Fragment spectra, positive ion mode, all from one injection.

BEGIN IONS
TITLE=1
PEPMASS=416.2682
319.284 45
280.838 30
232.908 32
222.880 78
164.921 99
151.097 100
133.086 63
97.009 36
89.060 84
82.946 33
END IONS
Tentatively 2-[2-(2-dodecoxyethoxy)ethoxy]ethyl hydrogen sulfate, CCCCCCCCCCCCOCCOCCOCCOS(=O)(=O)O or a related isomer (C18H38O7S, [M+NH4]+). Some main peaks are unassigned, so the spectrum may be mixed. Retention 1.8 min. Collision energy 27.5.

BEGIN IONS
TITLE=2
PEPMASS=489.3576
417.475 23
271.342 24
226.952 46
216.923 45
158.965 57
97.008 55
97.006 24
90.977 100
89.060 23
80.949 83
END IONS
Fragments with one fitting formula: 89.060 C4H9O2+. Possible markers: 89.060 (polyethylene glycol unit). Retention 1.8 min. Collision energy 27.5.

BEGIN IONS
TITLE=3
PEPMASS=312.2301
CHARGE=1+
215.105 4
211.110 7 C8H20O4P+
159.042 19
155.047 19 C4H12O4P+
98.985 100 H4O4P+
END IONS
Ion C14H35NO4P+, likely [M+NH4]+ of C14H31O4P; structure open. Retention 1.8 min. Collision energy 27.5.
Candidates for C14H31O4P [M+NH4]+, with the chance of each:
  dibutyl hexyl phosphate, CCCCCCOP(=O)(OCCCC)OCCCC, p=0.11
  butyl ethyl octyl phosphate, CCCCCCCCOP(=O)(OCC)OCCCC, p=0.04
  something else, p=0.85

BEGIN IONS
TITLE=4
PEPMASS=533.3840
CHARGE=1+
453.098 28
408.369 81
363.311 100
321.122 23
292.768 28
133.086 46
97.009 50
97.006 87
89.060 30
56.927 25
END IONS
Fragments with one fitting formula: 133.086 C6H13O3+, 89.060 C4H9O2+. Possible markers: 133.086 (polyethylene glycol unit), 89.060 (polyethylene glycol unit). Retention 1.8 min. Collision energy 27.5.

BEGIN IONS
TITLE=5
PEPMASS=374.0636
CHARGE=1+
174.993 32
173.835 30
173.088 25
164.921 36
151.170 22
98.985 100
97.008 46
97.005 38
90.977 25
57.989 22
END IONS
Reads as inorganic or metal-containing ion. A better scan would help confirm this. Retention 1.8 min. Collision energy 27.5.

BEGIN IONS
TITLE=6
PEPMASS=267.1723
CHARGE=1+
159.042 24
98.985 100 H4O4P+
END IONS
Likely Tributyl phosphate, CCCCOP(=O)(OCCCC)OCCCC or a close isomer (C12H27O4P, [M+H]+). Retention 1.8 min. Collision energy 27.5.
Candidates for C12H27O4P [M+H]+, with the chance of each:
  Tributyl phosphate, CCCCOP(=O)(OCCCC)OCCCC, p=0.41
  Triisobutyl phosphate, CC(C)COP(=O)(OCC(C)C)OCC(C)C, p=0.04
  something else, p=0.55

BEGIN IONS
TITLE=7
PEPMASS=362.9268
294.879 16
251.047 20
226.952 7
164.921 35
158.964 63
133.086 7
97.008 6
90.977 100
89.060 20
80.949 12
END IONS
Reads as salt cluster ion (C5H5O10Na6+). The spectrum may be mixed. Retention 1.8 min. Collision energy 27.5.

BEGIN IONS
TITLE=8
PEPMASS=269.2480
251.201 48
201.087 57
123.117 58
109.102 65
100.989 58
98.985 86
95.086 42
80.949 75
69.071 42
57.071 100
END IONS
Ion C17H33O2+, likely [M+H]+ of C17H32O2; structure open. The spectrum may be mixed. Retention 1.8 min. Collision energy 27.5.

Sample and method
Species: Homo sapiens
Mass spectrometer: Thermo Q Exactive Orbitrap
Sample metadata: strain: TERT-hWA; material: Adipocyte spheroids; method: ACN phase; reversed phase C18; positive mode; time: day 19; treatment: adipogenic differentiation cocktail; extract: ACN phase
Data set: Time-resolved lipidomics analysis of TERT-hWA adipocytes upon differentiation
